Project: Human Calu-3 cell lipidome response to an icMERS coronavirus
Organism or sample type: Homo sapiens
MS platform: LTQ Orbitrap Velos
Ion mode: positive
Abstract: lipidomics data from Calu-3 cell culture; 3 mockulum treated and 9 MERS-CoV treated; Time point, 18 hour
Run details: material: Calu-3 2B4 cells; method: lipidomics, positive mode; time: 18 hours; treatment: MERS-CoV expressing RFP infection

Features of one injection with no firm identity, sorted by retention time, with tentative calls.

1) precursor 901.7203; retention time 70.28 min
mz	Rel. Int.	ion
351.228	77	C22H32NaO2+
551.501	127
552.504	30
573.484	96
617.452	22	C39H62NaO4+
623.501	105
624.504	27
645.483	251	C41H66NaO4+
646.486	73
901.721	999	C57H98NaO6+ (precursor)
Assignment: Best ion formula, uncertain: C57H98NaO6+.

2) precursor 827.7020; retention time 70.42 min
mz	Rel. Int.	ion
523.610	90
545.598	673	C39H77+
549.615	117
571.611	999
572.572	41
573.616	127
577.660	116	C41H85+
599.625	923
Assignment: C51H96NaO6+; most likely C51H96O6 as [M+Na]+. No structure assigned. Class: Glycerolipids. This scan alone may not settle the call. Confidence 0.92.

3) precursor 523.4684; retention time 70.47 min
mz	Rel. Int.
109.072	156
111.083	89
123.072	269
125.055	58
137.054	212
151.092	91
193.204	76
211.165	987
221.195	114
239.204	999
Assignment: Ion formula C33H63O4+; adduct and structure open. This scan alone may not settle the call.

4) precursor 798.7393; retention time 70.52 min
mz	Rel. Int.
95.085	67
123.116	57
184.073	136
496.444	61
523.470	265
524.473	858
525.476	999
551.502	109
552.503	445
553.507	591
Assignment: Best ion formula, uncertain: C49H98NO6+. The selected precursor is its M+2 isotope peak.

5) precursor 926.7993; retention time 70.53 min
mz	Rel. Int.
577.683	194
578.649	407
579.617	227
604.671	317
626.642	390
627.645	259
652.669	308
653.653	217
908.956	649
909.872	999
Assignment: Best ion formula, uncertain: C59H106NO6+. The selected precursor is its M+2 isotope peak.

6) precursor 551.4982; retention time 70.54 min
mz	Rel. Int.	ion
95.085	109	C7H11+
97.101	42	C7H13+
109.101	88	C8H13+
111.116	24	C8H15+
123.116	62	C9H15+
137.132	31	C10H17+
221.226	18	C16H29+
239.236	117	C16H31O+
296.330	18
551.499	999	C35H67O4+ (precursor)
Assignment: Ion formula C35H67O4+; adduct and structure open. Class: Glycerolipids. Confidence 1.00.

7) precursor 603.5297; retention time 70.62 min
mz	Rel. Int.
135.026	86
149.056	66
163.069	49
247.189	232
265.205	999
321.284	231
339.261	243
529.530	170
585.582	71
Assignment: Best ion formula, uncertain: C39H71O4+.

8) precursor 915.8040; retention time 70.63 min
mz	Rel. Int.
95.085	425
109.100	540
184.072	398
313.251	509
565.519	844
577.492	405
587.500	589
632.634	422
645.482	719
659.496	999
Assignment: Small ions: 109.100 C8H13+, 95.085 C7H11+.

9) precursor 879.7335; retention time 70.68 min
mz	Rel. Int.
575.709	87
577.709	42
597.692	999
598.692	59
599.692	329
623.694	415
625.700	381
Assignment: Ion formula C55H100NaO6+; adduct and structure open. This scan alone may not settle the call.

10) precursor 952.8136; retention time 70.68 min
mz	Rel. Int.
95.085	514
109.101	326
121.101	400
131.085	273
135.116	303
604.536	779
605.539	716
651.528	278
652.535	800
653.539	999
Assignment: Ion formula C61H108NO6+; adduct and structure open. Class: Glycerolipids. The selected precursor is its M+2 isotope peak. Confidence 0.91.

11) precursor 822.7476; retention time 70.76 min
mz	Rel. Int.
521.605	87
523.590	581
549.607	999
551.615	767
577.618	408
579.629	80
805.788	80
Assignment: Ion formula C51H100NO6+; adduct and structure open. This scan alone may not settle the call.

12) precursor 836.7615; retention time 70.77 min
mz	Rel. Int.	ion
523.543	69	C35H71O2+
535.562	47
537.545	999
549.560	430	C37H73O2+
551.540	112	C36H71O3+
563.551	979
565.547	280
577.552	706	C38H73O3+
591.570	320	C39H75O3+
819.735	155
Assignment: Ion formula C52H102NO6+; adduct and structure open. Class: Glycerolipids. This scan alone may not settle the call. Confidence 0.98.

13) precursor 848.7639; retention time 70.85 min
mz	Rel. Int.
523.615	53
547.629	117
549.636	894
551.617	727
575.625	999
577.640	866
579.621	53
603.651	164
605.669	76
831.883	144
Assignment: Best ion formula, uncertain: C53H102NO6+.

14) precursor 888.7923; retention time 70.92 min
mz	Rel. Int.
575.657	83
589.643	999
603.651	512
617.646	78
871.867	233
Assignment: Ion formula C56H106NO6+; adduct and structure open. This scan alone may not settle the call. Much of the strong signal is not assigned to this ion.

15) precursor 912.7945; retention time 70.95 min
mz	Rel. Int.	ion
287.181	98
565.572	191
591.557	999
611.536	118	C41H71O3+
613.549	104
625.570	222
627.584	83
639.568	157	C43H75O3+
895.779	742
912.795	190	C58H106NO6+ (precursor)
Assignment: Best ion formula, uncertain: C58H106NO6+. Confidence 0.80.

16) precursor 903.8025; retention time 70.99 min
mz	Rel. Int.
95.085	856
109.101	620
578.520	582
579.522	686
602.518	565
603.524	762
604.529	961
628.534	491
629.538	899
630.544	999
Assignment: Small ions: 109.101 C8H13+, 95.085 C7H11+. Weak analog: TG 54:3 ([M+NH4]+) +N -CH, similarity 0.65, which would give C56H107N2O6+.

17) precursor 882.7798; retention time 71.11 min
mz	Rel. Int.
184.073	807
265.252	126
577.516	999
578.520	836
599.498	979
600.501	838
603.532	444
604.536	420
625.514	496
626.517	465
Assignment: Not annotated.

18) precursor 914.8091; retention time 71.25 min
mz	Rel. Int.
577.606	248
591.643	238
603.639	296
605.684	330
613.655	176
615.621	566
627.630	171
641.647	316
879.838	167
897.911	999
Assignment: Best ion formula, uncertain: C58H108NO6+.

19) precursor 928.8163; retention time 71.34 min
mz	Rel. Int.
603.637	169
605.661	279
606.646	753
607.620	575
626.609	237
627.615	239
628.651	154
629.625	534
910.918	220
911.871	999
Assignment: Ion formula C59H108NO6+; adduct and structure open. The selected precursor is its M+2 isotope peak.

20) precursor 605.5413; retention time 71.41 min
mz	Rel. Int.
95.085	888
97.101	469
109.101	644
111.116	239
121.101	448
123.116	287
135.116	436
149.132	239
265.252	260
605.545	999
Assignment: Small ions: 149.132 C11H17+, 135.116 C10H15+, 123.116 C9H15+, 121.101 C9H13+, 111.116 C8H15+, 109.101 C8H13+, 97.101 C7H13+, 95.085 C7H11+.

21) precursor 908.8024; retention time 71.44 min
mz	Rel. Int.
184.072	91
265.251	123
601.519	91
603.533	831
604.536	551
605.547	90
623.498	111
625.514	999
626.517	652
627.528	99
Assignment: Not annotated.

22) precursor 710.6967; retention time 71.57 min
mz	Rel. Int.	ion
215.200	194	C13H27O2+
241.216	235	C15H29O2+
269.247	999	C17H33O2+
283.262	222	C18H35O2+
297.278	722	C19H37O2+
325.309	193	C21H41O2+
451.450	658	C30H59O2+
465.464	192	C31H61O2+
479.480	787	C32H63O2+
516.885	199
Assignment: C45H92NO4+; most likely C45H88O4 as [M+NH4]+. No structure assigned. Confidence 0.75.

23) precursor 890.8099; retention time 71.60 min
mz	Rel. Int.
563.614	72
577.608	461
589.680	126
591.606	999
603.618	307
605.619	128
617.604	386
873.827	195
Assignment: C56H108NO6+; most likely C56H104O6 as [M+NH4]+. No structure assigned.

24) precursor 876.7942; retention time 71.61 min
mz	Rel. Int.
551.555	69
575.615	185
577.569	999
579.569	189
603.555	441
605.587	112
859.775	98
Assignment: Ion formula C55H106NO6+; adduct and structure open. This scan alone may not settle the call.

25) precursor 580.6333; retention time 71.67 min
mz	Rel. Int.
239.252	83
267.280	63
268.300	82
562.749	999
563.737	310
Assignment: Likely inorganic or metal-containing ion. Confidence 0.65.

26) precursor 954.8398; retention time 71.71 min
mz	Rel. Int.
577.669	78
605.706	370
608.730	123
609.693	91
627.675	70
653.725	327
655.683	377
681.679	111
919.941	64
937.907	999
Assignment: Best ion formula, uncertain: C61H112NO6+.

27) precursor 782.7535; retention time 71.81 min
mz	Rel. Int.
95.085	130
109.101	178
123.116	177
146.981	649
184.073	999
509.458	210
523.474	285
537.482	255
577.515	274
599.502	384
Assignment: Small ions: 123.116 C9H15+, 109.101 C8H13+, 95.085 C7H11+.

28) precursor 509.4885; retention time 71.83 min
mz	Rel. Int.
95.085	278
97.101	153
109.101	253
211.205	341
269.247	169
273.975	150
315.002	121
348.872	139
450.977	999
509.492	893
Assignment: Best ion formula, uncertain: C33H65O3+. This scan alone may not settle the call.

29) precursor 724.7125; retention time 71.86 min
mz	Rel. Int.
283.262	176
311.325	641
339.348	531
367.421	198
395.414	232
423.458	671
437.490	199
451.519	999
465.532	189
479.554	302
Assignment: Best ion formula, uncertain: C46H94NO4+. This scan alone may not settle the call.

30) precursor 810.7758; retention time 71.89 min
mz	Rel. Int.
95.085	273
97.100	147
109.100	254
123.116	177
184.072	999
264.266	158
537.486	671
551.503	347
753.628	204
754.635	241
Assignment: Small ions: 123.116 C9H15+, 109.100 C8H13+, 95.085 C7H11+.
